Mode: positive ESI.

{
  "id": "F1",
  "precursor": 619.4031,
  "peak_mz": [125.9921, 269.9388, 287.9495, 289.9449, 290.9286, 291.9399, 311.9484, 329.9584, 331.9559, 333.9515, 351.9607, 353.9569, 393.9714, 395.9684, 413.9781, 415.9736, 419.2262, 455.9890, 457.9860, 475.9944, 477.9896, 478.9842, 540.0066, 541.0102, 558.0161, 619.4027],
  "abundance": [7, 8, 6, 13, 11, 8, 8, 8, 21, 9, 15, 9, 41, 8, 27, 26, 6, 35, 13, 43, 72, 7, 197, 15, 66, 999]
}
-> Tentative composition C30H60NaO11+. Observed at 5.3 min.

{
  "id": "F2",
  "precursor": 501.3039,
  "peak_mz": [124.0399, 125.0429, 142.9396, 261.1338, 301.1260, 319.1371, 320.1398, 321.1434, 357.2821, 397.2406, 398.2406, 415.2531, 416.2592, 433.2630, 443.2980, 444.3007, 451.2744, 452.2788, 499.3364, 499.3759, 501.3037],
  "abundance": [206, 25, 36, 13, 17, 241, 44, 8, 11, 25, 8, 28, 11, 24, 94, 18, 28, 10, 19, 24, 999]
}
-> Composition C24H46NaO9+; not identified further. This scan alone may not settle the call. Observed at 5.4 min.

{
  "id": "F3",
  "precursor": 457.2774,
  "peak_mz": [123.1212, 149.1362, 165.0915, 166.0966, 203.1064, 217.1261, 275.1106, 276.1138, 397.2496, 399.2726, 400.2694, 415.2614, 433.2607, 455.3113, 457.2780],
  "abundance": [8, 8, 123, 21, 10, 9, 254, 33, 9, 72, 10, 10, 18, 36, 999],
  "ion": ["", "", "C10H13O2+", "", "", "", "C10H20NaO7+", "", "", "C20H40NaO6+ (loss of C2H2O2)", "", "", "", "", "C22H42NaO8+ (precursor)"]
}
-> Tentatively CCCCCCCCCCCC(=O)OCCOCCOCCOCCOCC(=O)O or a related isomer (C22H42O8, [M+Na]+). Class: Carboxylic acids and derivatives. This scan alone may not settle the call. (p = 0.62). Observed at 5.4 min.
Chance of each structure for C22H42O8 [M+Na]+: CCCCCCCCCCCC(=O)OCCOCCOCCOCCOCC(=O)O (0.62) | other (0.38)

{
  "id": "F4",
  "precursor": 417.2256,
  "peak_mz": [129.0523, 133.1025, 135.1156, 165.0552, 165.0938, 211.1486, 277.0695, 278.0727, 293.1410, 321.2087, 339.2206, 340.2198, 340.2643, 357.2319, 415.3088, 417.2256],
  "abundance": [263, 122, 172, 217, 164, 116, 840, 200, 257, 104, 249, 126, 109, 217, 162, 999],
  "ion": ["C4H10NaO3+", "C10H13+", "", "C9H9O3+", "", "C16H19+", "C12H14NaO6+", "", "C16H21O5+", "C19H29O4+ (loss of C3H5NaO2)", "", "", "", "", "", "C22H34NaO6+ (precursor)"]
}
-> Likely formula C22H34O6 ([M+Na]+, ion C22H34NaO6+). Class: Benzene and substituted derivatives. This scan alone may not settle the call. (p = 0.91). Observed at 5.5 min.
Chance of each structure for C22H34O6 [M+Na]+: CCCCCCCCCCOC(=O)c1ccccc1C(=O)OCCOCCO (0.43) | other (0.57)

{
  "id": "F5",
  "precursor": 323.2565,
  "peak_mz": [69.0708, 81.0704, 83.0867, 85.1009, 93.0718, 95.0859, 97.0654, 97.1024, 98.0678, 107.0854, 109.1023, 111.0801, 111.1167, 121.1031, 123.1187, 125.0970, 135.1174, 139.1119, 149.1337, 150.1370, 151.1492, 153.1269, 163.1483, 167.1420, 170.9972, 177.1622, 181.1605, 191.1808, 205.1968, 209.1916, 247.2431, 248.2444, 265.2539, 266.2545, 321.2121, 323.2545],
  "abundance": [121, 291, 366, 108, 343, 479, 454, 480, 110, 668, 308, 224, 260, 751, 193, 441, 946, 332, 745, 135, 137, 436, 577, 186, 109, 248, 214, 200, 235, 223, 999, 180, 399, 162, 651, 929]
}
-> Low-mass fragments fit 163.1483 C12H19+, 111.1167 C8H15+, 109.1023 C8H13+, 107.0854 C8H11+, 97.1024 C7H13+, 97.0654 C6H9O+, 95.0859 C7H11+, 85.1009 C6H13+, 83.0867 C6H11+, 81.0704 C6H9+, 69.0708 C5H9+. No confident formula. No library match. Observed at 5.5 min.

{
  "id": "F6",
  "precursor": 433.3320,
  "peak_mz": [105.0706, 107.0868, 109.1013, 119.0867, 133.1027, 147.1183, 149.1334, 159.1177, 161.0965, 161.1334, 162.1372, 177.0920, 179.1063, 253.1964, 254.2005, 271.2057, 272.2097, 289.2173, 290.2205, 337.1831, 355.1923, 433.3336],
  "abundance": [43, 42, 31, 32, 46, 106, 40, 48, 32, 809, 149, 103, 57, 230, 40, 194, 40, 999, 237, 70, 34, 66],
  "ion": ["C8H9+", "C8H11+", "", "", "C10H13+", "C11H15+", "C11H17+", "C12H15+", "", "C12H17+", "", "C11H13O2+", "", "", "", "", "", "C19H29O2+", "", "", "", "C27H45O4+ (precursor)"]
}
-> [M+H]+ of C27H44O4; probably Chlorogenin, CC1CCC2(OC1)OC1CC3C4CC(O)C5CC(O)CCC5(C)C4CCC3(C)C1C2C or a near isomer. Class: Prenol lipids. (p = 0.86). Observed at 5.6 min.
Chance of each structure for C27H44O4 [M+H]+: Gitogenin, CC1CCC2(OC1)OC1CC3C4CCC5CC(O)C(O)CC5(C)C4CCC3(C)C1C2C (0.30) | 5beta-spirostan-1beta,3alpha-diol, CC1CCC2(OC1)OC1CC3C4CCC5CC(O)CC(O)C5(C)C4CCC3(C)C1C2C (0.09) | Digalogenin, CC1CCC2(OC1)OC1C(O)C3C4CCC5CC(O)CCC5(C)C4CCC3(C)C1C2C (0.08) | CC1CCC2(OC1)OC1CC3C4CCC5C(O)C(O)CCC5(C)C4CCC3(C)C1C2C (0.07) | Chlorogenin, CC1CCC2(OC1)OC1CC3C4CC(O)C5CC(O)CCC5(C)C4CCC3(C)C1C2C (0.06) | other (0.40)

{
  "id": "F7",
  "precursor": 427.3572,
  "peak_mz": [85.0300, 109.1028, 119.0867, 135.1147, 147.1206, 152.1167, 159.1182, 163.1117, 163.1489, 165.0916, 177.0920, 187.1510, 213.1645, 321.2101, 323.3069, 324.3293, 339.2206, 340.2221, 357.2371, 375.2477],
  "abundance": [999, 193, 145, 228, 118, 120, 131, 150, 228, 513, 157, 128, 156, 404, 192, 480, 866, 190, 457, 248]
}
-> Composition C29H47O2+; not identified further. This scan alone may not settle the call. Much of the strong signal is not assigned to this ion. Observed at 5.6 min.

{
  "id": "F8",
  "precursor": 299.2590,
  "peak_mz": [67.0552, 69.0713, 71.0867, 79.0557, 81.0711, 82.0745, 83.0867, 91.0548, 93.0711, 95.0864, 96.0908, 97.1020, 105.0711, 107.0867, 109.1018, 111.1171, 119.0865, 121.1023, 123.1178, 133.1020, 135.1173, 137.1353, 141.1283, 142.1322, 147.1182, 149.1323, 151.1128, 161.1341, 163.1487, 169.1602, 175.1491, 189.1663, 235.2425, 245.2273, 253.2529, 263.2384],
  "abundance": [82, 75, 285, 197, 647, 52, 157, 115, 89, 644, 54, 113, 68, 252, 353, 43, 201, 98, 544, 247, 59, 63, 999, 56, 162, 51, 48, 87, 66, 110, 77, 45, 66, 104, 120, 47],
  "ion": ["C5H7+", "", "C5H11+", "", "C6H9+", "", "C6H11+", "C7H7+", "C7H9+", "C7H11+", "", "C7H13+", "C8H9+", "C8H11+", "C8H13+", "C8H15+", "C9H11+", "C9H13+", "C9H15+", "C10H13+", "C10H15+", "", "C9H17O+", "", "C11H15+", "", "C10H15O+", "C12H17+", "C12H19+", "C11H21O+", "", "", "C17H31+ (loss of CH2O2 + H2O)", "C18H29+ (loss of 3 H2O)", "C17H33O+ (loss of CH2O2)", "C18H31O+ (loss of 2 H2O)"]
}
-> [M+H]+ of C18H34O3; best candidate, uncertain: 10-Oxooctadecanoic acid, CCCCCCCCC(=O)CCCCCCCCC(=O)O. Class: Fatty Acyls. (p = 0.65). Observed at 5.7 min.
Chance of each structure for C18H34O3 [M+H]+: 10-Oxooctadecanoic acid, CCCCCCCCC(=O)CCCCCCCCC(=O)O (0.65) | other (0.35)

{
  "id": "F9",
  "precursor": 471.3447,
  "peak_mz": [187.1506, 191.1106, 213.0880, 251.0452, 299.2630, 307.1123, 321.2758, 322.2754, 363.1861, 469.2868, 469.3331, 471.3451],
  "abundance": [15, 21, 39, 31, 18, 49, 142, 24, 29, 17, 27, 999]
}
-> Tentative composition C28H48NaO4+. This scan alone may not settle the call. Observed at 5.9 min.

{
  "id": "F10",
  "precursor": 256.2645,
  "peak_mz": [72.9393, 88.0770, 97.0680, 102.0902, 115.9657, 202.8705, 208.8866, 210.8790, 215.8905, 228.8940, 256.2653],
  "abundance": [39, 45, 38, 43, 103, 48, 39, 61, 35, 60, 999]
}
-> Tentative composition C16H34NO+. Possibly formed in the source. Observed at 6.3 min.

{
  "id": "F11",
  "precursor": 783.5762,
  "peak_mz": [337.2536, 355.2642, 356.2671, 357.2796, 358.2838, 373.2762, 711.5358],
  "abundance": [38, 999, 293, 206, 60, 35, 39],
  "ion": ["", "C24H35O2+", "", "C24H37O2+", "", "", ""]
}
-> Tentatively CC(CCC(=O)O)C1CCC2C3C(O)CC4CC(OC(=O)CCC(C)C5CCC6C7C(O)CC8CC(O)CCC8(C)C7CC(O)C56C)CCC4(C)C3CCC12C or a related isomer (C48H78O8, [M+H]+). (p = 0.51). Observed at 6.8 min.
Chance of each structure for C48H78O8 [M+H]+: CC(CCC(=O)O)C1CCC2C3C(O)CC4CC(OC(=O)CCC(C)C5CCC6C7C(O)CC8CC(O)CCC8(C)C7CC(O)C56C)CCC4(C)C3CCC12C (0.37) | CC(CCC(=O)OC1CCC2(C)C(C1)CC(O)C1C2CC(O)C2(C)C(C(C)CCC(=O)O)CCC12)C1CCC2C3CCC4CC(O)CCC4(C)C3CC(O)C12C (0.12) | CC(CCC(=O)OC1CCC2(C)C(C1)CC(O)C1C2CC(O)C2(C)C(C(C)CCC(=O)O)CCC12)C1CCC2C3C(O)CC4CC(O)CCC4(C)C3CCC12C (0.07) | other (0.44)

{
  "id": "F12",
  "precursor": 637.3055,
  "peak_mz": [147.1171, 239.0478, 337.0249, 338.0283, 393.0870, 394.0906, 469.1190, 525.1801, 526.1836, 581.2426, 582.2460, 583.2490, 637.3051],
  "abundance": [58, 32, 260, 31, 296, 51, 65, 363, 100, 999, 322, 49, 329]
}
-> Mass differences fit C4H8 to 581.2426. Low-mass fragments fit 147.1171 C11H15+. No confident formula. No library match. Observed at 6.8 min.

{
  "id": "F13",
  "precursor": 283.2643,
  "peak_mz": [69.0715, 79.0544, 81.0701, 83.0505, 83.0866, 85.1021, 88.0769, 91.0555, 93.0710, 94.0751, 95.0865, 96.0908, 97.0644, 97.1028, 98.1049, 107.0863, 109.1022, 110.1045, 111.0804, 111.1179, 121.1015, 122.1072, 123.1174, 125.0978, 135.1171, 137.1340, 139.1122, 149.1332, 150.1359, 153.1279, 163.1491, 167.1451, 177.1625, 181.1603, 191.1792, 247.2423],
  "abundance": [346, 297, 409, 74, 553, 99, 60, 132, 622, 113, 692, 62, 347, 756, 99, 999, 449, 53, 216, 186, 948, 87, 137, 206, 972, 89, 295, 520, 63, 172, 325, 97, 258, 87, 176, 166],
  "ion": ["", "C6H7+", "C6H9+", "C5H7O+", "C6H11+", "C6H13+", "", "C7H7+", "C7H9+", "", "C7H11+", "", "C6H9O+", "", "", "C8H11+", "C8H13+", "", "C7H11O+", "C8H15+", "C9H13+", "", "C9H15+", "C8H13O+", "C10H15+", "C10H17+", "C9H15O+", "C11H17+", "", "C10H17O+", "", "", "", "C12H21O+", "", "C18H31+ (loss of 2 H2O)"]
}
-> Likely formula C18H34O2 ([M+H]+, ion C18H35O2+). Class: Fatty Acyls. (p = 0.86). Observed at 7.1 min.

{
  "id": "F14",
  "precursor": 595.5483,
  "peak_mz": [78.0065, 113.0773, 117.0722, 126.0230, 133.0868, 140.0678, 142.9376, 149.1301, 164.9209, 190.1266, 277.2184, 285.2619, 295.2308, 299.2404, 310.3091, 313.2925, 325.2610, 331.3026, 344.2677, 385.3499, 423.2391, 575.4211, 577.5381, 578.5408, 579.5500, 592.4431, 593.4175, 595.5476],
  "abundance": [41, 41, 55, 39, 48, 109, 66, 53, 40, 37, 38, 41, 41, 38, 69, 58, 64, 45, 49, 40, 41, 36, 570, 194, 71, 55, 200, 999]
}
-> Mass differences fit H2O to 577.5381. Low-mass fragments fit 133.0868 C6H13O3+. No confident formula. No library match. Observed at 7.2 min.

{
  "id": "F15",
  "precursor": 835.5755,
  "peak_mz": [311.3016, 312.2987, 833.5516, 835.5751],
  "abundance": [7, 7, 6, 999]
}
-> Tentative composition C42H84NaO14+. Another ion of the same compound would help confirm this. Observed at 7.5 min.

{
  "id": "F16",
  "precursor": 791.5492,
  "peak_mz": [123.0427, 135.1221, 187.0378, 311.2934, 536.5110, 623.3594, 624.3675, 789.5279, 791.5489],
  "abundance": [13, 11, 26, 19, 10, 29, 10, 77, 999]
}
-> Tentative composition C40H80NaO13+. Another ion of the same compound would help confirm this. Observed at 7.5 min.
